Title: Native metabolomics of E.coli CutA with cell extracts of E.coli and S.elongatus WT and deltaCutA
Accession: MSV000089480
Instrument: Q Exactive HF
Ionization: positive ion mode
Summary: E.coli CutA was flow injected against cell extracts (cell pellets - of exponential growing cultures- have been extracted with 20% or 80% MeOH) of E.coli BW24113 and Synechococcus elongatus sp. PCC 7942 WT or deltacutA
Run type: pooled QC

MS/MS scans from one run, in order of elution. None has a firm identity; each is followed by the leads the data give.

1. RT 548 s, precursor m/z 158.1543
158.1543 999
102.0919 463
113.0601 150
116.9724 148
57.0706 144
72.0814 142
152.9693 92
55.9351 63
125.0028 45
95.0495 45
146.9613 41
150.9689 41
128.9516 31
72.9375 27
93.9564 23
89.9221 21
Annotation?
C9H20NO+; most likely C9H19NO as [M+H]+. No structure assigned. Estimated probability 0.87.
Fragment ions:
  57.0706 C4H9+
  72.0814 C4H10N+ loss of C5H10O
  102.0919 C5H12NO+ loss of C4H8
  158.1543 C9H20NO+ (precursor)

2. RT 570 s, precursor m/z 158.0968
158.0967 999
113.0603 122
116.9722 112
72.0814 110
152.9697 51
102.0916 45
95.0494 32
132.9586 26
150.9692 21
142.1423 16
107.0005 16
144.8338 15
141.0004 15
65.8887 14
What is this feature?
No confident match or formula.

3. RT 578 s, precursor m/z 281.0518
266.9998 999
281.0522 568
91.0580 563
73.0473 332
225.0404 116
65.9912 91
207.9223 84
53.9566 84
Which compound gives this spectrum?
Likely siloxane background ion. Estimated probability 0.95.

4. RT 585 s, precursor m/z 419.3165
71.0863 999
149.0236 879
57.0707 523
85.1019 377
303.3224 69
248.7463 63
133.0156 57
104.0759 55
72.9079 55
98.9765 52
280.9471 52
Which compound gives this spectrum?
Low-mass fragments fit 149.0236 C8H5O3+, 85.1019 C6H13+, 71.0863 C5H11+.

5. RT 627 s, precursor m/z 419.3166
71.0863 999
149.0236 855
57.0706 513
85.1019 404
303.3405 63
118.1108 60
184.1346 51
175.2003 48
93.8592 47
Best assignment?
Low-mass fragments fit 85.1019 C6H13+, 71.0863 C5H11+.

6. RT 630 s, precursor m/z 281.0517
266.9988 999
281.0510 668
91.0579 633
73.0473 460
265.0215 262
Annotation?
Likely siloxane background ion. Estimated probability 0.95.

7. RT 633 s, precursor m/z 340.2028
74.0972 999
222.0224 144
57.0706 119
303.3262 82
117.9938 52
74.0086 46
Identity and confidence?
Ranked ion formulas (unconfirmed): C20H26N3O2+ (41% of fragment height). Low-mass fragments fit 74.0972 C4H12N+.

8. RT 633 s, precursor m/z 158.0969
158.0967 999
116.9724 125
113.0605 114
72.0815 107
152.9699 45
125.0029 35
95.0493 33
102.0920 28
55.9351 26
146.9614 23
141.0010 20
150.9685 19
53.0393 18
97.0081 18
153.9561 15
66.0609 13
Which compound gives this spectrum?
Unassigned.

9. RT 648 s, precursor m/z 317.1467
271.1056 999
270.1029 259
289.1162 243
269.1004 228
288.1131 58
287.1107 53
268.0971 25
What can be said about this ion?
Precursor loses C2H4 to 289.1162, C2H6O to 271.1056.

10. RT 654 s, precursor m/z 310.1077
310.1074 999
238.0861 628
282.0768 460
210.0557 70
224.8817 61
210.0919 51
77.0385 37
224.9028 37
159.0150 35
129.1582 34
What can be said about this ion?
Best ion formula, uncertain: C18H16NO4+. Estimated probability 0.58.
Fragment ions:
  77.0385 C6H5+
  210.0557 C13H8NO2+
  210.0919 C14H12NO+
  238.0861 C15H12NO2+ loss of C3H4O2
  282.0768 C16H12NO4+ loss of C2H4
  310.1074 C18H16NO4+ (precursor)

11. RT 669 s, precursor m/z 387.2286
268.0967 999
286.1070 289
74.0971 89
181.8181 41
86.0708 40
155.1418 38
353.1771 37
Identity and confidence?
Best ion formula, uncertain: C22H31N2O4+. Much of the strong signal is not assigned to this ion.

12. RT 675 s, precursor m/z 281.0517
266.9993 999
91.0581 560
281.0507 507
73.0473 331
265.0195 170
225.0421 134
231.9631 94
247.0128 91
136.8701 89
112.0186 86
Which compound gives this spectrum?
Likely siloxane background ion. Estimated probability 0.95.

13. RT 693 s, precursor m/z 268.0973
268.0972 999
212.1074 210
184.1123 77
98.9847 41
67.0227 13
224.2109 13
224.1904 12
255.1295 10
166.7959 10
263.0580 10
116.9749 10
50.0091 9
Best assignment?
Best ion formula, uncertain: C16H14NO3+. A better scan would help confirm this. Estimated probability 0.90.
Candidates, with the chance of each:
  Coumarin 343, O=C(O)c1cc2cc3c4c(c2oc1=O)CCCN4CCC3 as [M+H-H2O]+, p=0.30
  1-(4-methoxyphenyl)-4-phenylazetidine-2,3-dione, COc1ccc(N2C(=O)C(=O)C2c2ccccc2)cc1 as [M+H]+, p=0.03
  not listed, p=0.67
Fragment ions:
  184.1123 C13H14N+ loss of C3O3
  212.1074 C14H14NO+ loss of C2O2
  268.0972 C16H14NO3+ (precursor)

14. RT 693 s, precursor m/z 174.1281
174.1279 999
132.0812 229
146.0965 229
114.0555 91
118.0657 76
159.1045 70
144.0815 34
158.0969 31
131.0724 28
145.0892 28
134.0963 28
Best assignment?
[M+H]+ of C12H15N, probably 2,2,4-Trimethyl-1,2-dihydroquinoline, CC1=CC(C)(C)Nc2ccccc21. Likely class: Quinolines and derivatives. Estimated probability 0.83.
Candidates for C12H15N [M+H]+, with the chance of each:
  2,2,4-Trimethyl-1,2-dihydroquinoline, CC1=CC(C)(C)Nc2ccccc21, p=0.83
  not listed, p=0.17
Fragment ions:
  118.0657 C8H8N+ loss of C4H8
  132.0812 C9H10N+ loss of C3H6
  134.0963 C9H12N+ loss of C3H4
  144.0815 C10H10N+ loss of C2H6
  145.0892 C10H11N+•
  146.0965 C10H12N+ loss of C2H4
  158.0969 C11H12N+ loss of CH4
  159.1045 C11H13N+•
  174.1279 C12H16N+ (precursor)

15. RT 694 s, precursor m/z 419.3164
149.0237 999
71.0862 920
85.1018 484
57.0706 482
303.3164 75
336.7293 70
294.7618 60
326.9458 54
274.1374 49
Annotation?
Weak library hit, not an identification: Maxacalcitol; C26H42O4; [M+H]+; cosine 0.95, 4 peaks. Ranked ion formulas (unconfirmed): C26H43O4+ (58% of fragment height). The first would be C26H42O4 as [M+H]+. Assuming C26H43O4+: assigned ions: 149.0237 C8H5O3+, 85.1018 C6H13+, 71.0862 C5H11+, 57.0706 C4H9+.

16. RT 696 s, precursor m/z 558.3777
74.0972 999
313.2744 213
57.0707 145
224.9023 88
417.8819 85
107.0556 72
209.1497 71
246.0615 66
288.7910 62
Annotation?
Ranked ion formulas (unconfirmed): C26H57NO9P+ (50% of fragment height). Low-mass fragments fit 74.0972 C4H12N+.

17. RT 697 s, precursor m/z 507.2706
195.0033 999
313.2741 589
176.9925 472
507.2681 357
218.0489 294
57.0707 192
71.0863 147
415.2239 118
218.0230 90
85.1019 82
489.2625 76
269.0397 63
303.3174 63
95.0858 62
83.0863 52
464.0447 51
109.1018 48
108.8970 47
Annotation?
Likely the lipid LPG 16:0 (C22H45O9P, [M+Na]+). Estimated probability 0.90.
Fragment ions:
  57.0707 C4H9+
  71.0863 C5H11+
  83.0863 C6H11+
  85.1019 C6H13+
  95.0858 C7H11+
  109.1018 C8H13+
  176.9925 C3H7NaO5P+
  195.0033 C3H9NaO6P+
  313.2741 C19H37O3+
  415.2239 C19H37NaO6P+ loss of C3H8O3
  507.2681 C22H45NaO9P+ (precursor)

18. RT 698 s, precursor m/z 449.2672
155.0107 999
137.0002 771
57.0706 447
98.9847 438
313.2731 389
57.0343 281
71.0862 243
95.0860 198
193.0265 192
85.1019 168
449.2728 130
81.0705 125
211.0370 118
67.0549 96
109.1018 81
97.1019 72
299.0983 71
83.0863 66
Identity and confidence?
Low-mass fragments fit 109.1018 C8H13+, 97.1019 C7H13+, 95.0860 C7H11+, 85.1019 C6H13+, 83.0863 C6H11+, 81.0705 C6H9+, 71.0862 C5H11+, 67.0549 C5H7+.

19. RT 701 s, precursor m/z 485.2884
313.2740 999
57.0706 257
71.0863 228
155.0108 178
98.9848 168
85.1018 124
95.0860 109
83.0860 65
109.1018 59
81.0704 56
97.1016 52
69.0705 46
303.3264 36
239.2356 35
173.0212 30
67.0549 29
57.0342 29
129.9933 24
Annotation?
A weak lead: LPG 16:0, C22H45O9P, [M+H]+. Estimated probability 0.67.
Fragment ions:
  57.0706 C4H9+
  69.0705 C5H9+
  71.0863 C5H11+
  81.0704 C6H9+
  83.0860 C6H11+
  85.1018 C6H13+
  95.0860 C7H11+
  97.1016 C7H13+
  98.9848 H4O4P+
  109.1018 C8H13+
  155.0108 C3H8O5P+
  313.2740 C19H37O3+

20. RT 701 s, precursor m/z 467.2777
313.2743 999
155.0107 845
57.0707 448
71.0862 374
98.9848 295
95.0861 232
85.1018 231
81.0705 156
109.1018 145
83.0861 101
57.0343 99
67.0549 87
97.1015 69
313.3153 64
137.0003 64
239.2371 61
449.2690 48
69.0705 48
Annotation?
Best ion formula, uncertain: C22H44O8P+. Likely class: Glycerophospholipids. Estimated probability 0.68.
Fragment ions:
  57.0343 C3H5O+
  57.0707 C4H9+
  67.0549 C5H7+
  69.0705 C5H9+
  71.0862 C5H11+
  81.0705 C6H9+
  83.0861 C6H11+
  85.1018 C6H13+
  95.0861 C7H11+
  97.1015 C7H13+
  98.9848 H4O4P+
  109.1018 C8H13+
  137.0003 C3H6O4P+
  155.0107 C3H8O5P+
  239.2371 C16H31O+
  313.2743 C19H37O3+
  449.2690 C22H42O7P+ loss of H2O

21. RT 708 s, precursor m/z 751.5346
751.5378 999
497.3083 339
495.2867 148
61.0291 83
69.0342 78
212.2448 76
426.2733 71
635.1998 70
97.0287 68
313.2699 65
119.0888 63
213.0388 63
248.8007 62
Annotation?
Low-mass fragments fit 97.0287 C5H5O2+, 69.0342 C4H5O+, 61.0291 C2H5O2+.

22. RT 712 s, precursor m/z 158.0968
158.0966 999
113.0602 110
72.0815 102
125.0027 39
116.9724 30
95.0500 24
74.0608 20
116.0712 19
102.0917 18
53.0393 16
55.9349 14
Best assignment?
Best ion formula, uncertain: C11H12N+. Possibly formed in the source.

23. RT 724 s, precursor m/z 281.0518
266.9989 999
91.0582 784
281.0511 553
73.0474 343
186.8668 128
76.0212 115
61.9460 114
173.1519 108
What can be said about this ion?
Likely siloxane background ion. Estimated probability 0.95.

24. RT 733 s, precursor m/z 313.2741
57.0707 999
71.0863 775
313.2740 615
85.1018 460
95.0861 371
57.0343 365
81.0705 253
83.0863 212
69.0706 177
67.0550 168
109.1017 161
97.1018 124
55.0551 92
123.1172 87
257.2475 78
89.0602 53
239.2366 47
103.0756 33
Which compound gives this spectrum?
Likely the lipid MG 16:0 (C19H38O4, [M+H-H2O]+). Estimated probability 0.84.
Fragment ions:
  55.0551 C4H7+
  57.0343 C3H5O+
  57.0707 C4H9+
  67.0550 C5H7+
  69.0706 C5H9+
  71.0863 C5H11+
  81.0705 C6H9+
  83.0863 C6H11+
  85.1018 C6H13+
  95.0861 C7H11+
  97.1018 C7H13+
  109.1017 C8H13+
  123.1172 C9H15+
  257.2475 C16H33O2+ loss of C3H4O
  313.2740 C19H37O3+ (precursor)

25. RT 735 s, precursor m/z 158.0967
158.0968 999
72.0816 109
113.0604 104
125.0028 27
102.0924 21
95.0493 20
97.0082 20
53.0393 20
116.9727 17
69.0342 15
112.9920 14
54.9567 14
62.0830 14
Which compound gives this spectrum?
Best ion formula, uncertain: C11H12N+. Possibly formed in the source.
